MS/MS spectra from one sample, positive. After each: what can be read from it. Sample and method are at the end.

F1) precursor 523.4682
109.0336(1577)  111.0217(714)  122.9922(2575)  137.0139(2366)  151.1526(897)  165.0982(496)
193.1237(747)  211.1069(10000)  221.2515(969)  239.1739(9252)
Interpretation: Ion formula C33H63O4+; adduct and structure open. This scan alone may not settle the call. RT 4233 s.

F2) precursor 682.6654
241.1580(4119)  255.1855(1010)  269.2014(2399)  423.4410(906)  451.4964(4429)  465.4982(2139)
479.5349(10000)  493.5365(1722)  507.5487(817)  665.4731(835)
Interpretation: Best ion formula, uncertain: C43H88NO4+. This scan alone may not settle the call. Some main peaks are unassigned, so the spectrum may be mixed. RT 4250 s.

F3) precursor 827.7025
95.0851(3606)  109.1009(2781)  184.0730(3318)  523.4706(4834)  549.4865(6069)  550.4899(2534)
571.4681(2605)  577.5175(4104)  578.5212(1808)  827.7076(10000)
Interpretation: Low-mass fragments fit 109.1009 C8H13+, 95.0851 C7H11+. RT 4229 s.

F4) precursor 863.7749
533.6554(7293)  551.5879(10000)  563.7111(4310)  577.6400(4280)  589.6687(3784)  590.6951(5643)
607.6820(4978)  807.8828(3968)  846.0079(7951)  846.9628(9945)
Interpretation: Best ion formula, uncertain: C53H103N2O6+. Another ion of the same compound would help confirm this. RT 4234 s.

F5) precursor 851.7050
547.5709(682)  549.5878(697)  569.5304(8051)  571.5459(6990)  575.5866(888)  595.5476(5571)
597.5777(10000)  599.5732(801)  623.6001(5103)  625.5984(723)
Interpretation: Ion formula C53H96NaO6+; adduct and structure open. This scan alone may not settle the call. RT 4198 s.

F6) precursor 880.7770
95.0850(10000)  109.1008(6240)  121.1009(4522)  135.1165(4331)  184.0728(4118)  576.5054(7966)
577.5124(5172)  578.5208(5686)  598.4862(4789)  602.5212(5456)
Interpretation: Low-mass fragments fit 135.1165 C10H15+, 121.1009 C9H13+, 109.1008 C8H13+, 95.0850 C7H11+. RT 4249 s.

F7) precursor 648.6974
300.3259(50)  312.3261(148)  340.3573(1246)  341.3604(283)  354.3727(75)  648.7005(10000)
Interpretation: [M+H]+ of C44H89NO; a weak lead is N-docosyldocosanamide, CCCCCCCCCCCCCCCCCCCCCCNC(=O)CCCCCCCCCCCCCCCCCCCCC or something close to it. RT 4230 s.
Candidates for C44H89NO [M+H]+, with the chance of each: N-docosyldocosanamide, CCCCCCCCCCCCCCCCCCCCCCNC(=O)CCCCCCCCCCCCCCCCCCCCC, p=51% | not listed, p=49%
Peak formulas, by exact mass: 300.3259: C19H42NO+ | 312.3261: C20H42NO+ | 340.3573: C22H46NO+ | 354.3727: C23H48NO+ | 648.7005: precursor

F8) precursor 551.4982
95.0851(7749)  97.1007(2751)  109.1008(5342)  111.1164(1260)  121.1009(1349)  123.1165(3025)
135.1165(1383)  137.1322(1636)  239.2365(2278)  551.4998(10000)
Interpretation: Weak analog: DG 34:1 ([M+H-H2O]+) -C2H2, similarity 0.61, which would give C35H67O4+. Tentative formulas, best first: C35H67O4+ (80% of fragment height). Low-mass fragments fit 137.1322 C10H17+, 135.1165 C10H15+, 123.1165 C9H15+, 121.1009 C9H13+, 111.1164 C8H15+, 109.1008 C8H13+, 97.1007 C7H13+, 95.0851 C7H11+. RT 4235 s.

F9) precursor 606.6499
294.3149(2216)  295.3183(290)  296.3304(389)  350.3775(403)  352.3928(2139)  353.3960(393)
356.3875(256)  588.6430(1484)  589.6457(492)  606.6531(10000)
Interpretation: Best ion formula, uncertain: C41H84NO+. RT 4222 s.
Candidates for C41H83NO [M+H]+, with the chance of each: CCCCCCCCC=CCCCCCCCC[N+](C)([O-])CCCCCCCCCCCCCCCCCCCCCC (in silico), p=19% | not listed, p=81%
Peak formulas, by exact mass: 294.3149: C20H40N+ | 296.3304: C20H42N+ | 350.3775: C24H48N+ | 352.3928: C24H50N+ | 356.3875: C23H50NO+ | 588.6430: C41H82N+ | 606.6531: precursor

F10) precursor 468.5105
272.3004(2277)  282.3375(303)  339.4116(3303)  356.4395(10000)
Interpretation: Ion formula C31H66NO+; adduct and structure open. This scan alone may not settle the call. RT 4215 s.

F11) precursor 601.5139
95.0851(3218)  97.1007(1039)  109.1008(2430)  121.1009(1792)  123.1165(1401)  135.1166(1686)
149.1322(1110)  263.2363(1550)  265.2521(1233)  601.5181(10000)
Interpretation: Ion C39H69O4+, likely [M+H-H2O]+ of C39H70O5; structure open. RT 4248 s.
Peak formulas, by exact mass: 95.0851: C7H11+ | 97.1007: C7H13+ | 109.1008: C8H13+ | 121.1009: C9H13+ | 123.1165: C9H15+ | 135.1166: C10H15+ | 149.1322: C11H17+ | 263.2363: C18H31O+ | 265.2521: C18H33O+ | 601.5181: precursor

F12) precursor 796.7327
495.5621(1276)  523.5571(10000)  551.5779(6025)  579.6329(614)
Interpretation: Best ion formula, uncertain: C49H98NO6+. This scan alone may not settle the call. RT 4239 s.

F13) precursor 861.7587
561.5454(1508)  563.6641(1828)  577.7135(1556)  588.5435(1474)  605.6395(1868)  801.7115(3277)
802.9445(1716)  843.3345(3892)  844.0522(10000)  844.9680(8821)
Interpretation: Best ion formula, uncertain: C53H101N2O6+. Another ion of the same compound would help confirm this. RT 4193 s.

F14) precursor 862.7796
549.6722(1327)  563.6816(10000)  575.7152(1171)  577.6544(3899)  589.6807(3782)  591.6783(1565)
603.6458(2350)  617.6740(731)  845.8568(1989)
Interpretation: Best ion formula, uncertain: C54H104NO6+. RT 4252 s.

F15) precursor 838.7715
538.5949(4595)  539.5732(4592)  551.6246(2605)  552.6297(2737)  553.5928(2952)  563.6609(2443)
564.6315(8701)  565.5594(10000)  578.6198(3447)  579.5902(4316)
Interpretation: Best ion formula, uncertain: C52H102NO6+. The selected precursor is its M+2 isotope peak. RT 4254 s.

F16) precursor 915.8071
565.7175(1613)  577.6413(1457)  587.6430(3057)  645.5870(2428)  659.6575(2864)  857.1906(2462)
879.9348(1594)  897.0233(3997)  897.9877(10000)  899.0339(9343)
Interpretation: Best ion formula, uncertain: C57H107N2O6+. Another ion of the same compound would help confirm this. RT 4241 s.

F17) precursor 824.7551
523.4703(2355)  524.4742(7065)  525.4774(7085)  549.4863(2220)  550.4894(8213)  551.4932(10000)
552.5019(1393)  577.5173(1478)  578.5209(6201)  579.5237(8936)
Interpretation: Best ion formula, uncertain: C51H100NO6+. The selected precursor is its M+2 isotope peak. RT 4224 s.

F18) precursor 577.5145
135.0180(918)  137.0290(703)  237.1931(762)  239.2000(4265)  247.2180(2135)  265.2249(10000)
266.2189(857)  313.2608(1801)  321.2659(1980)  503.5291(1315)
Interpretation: Best ion formula, uncertain: C37H69O4+. This scan alone may not settle the call. RT 4233 s.

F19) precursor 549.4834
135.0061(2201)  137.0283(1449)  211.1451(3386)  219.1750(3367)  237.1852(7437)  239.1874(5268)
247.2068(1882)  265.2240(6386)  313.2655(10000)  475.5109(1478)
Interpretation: Ion formula C35H65O4+; adduct and structure open. This scan alone may not settle the call. RT 4243 s.

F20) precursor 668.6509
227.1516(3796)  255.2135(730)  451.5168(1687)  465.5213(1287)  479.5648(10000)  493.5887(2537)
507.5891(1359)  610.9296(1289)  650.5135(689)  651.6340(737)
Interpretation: Best ion formula, uncertain: C42H86NO4+. RT 4227 s.

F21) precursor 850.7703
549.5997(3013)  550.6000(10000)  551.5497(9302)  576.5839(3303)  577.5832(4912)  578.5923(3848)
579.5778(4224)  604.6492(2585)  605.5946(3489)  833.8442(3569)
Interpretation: Best ion formula, uncertain: C53H102NO6+. The selected precursor is its M+2 isotope peak. RT 4232 s.

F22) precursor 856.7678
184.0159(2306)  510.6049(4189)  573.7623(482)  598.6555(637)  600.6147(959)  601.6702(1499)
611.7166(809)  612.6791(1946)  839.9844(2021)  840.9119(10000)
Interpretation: Best ion formula, uncertain: C55H102NO5+. This scan alone may not settle the call. RT 4264 s.

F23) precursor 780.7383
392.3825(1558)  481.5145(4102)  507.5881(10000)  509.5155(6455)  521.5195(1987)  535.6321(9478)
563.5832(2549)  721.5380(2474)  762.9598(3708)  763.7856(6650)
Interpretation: Best ion formula, uncertain: C49H98NO5+. RT 4266 s.

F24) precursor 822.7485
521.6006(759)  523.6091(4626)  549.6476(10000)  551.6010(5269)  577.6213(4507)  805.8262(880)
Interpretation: Best ion formula, uncertain: C51H100NO6+. This scan alone may not settle the call. RT 4243 s.

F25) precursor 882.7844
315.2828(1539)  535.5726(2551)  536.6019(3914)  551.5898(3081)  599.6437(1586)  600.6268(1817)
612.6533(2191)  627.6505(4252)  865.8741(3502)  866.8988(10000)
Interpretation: Best ion formula, uncertain: C57H104NO5+. This scan alone may not settle the call. RT 4268 s.

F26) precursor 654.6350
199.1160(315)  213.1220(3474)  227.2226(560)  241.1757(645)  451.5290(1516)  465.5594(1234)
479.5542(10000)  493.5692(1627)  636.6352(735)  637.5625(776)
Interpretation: Best ion formula, uncertain: C41H84NO4+. RT 4199 s.
Peak formulas, by exact mass: 479.5542: C34H71+ | 493.5692: C35H73+

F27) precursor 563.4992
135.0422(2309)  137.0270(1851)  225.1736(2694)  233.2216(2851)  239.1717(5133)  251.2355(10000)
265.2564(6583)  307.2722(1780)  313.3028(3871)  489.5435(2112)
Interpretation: Best ion formula, uncertain: C36H67O4+. RT 4258 s.

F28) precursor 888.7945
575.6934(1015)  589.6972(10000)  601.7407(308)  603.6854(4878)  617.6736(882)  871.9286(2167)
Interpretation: Ion formula C56H106NO6+; adduct and structure open. This scan alone may not settle the call. RT 4257 s.

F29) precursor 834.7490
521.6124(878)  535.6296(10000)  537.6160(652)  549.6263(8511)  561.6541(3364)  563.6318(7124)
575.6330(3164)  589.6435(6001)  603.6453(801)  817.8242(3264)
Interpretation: Best ion formula, uncertain: C52H100NO6+. RT 4206 s.

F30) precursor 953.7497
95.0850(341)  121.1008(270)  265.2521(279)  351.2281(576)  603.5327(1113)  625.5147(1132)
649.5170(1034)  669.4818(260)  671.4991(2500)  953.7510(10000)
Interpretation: Best ion formula, uncertain: C61H102NaO6+. RT 4228 s.
Peak formulas, by exact mass: 95.0850: C7H11+ | 121.1008: C9H13+ | 265.2521: C18H33O+ | 351.2281: C22H32NaO2+ | 669.4818: C43H66NaO4+ | 953.7510: precursor

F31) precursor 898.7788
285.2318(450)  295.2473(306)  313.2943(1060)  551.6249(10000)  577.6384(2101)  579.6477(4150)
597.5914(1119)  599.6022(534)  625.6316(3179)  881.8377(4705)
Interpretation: Ion formula C57H104NO6+; adduct and structure open. This scan alone may not settle the call. RT 4253 s.

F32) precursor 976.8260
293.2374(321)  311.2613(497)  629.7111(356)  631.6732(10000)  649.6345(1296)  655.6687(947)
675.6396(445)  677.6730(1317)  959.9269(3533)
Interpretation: Best ion formula, uncertain: C63H110NO6+. RT 4265 s.
Peak formulas, by exact mass: 631.6732: C44H87O+ | 675.6396: C48H83O+

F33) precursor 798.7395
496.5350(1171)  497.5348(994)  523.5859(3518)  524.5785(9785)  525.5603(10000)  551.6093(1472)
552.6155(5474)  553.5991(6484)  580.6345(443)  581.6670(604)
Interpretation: Best ion formula, uncertain: C49H98NO6+. The selected precursor is its M+2 isotope peak. RT 4237 s.

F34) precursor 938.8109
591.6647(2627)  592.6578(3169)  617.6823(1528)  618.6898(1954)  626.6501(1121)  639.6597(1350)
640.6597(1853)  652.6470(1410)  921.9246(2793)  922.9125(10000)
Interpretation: Best ion formula, uncertain: C60H108NO6+. RT 4261 s.

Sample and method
Sample origin: Homo sapiens
Mass spectrometer: LTQ Orbitrap Velos
Study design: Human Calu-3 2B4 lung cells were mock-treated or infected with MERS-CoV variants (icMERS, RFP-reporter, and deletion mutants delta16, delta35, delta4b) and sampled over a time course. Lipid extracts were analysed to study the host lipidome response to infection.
Method: lipidomics, positive mode
Material: Calu-3 2B4 cells
Treatment: MERS-CoV delta16 mutant infection
Time: 7 hours
Title: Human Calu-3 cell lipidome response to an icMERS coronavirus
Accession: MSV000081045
